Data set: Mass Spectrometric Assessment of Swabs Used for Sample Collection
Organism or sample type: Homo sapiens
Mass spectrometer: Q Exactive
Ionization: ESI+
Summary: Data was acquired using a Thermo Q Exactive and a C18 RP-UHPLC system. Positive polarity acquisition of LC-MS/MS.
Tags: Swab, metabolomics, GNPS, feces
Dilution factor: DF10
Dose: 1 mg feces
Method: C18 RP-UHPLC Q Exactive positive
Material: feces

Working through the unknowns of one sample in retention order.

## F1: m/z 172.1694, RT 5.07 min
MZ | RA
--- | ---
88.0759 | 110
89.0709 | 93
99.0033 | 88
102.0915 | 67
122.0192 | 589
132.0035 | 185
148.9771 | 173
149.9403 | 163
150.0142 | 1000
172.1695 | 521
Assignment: Ion C10H22NO+, likely [M+H]+ of C10H21NO; structure open. Much of the strong signal is not assigned to this ion.

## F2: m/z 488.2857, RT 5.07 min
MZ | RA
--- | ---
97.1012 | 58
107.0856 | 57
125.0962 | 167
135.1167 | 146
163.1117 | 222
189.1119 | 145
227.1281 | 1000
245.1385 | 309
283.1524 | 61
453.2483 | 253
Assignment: Tentative composition C24H42NO9+. This ion alone may not settle the call. Estimated probability 0.68.
Peaks: m/z 97.1012 C7H13+; m/z 107.0856 C8H11+; m/z 125.0962 C8H13O+; m/z 135.1167 C10H15+; m/z 163.1117 C11H15O+; m/z 189.1119 C9H17O4+; m/z 227.1281 C12H19O4+; m/z 245.1385 C12H21O5+; m/z 283.1524 C15H23O5+; m/z 453.2483 C24H37O8+

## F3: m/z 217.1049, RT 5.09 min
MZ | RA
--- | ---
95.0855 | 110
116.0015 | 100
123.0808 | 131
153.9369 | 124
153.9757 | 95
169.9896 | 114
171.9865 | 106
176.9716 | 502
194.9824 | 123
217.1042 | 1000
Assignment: Reads as inorganic or metal-containing ion. Estimated probability 0.80.
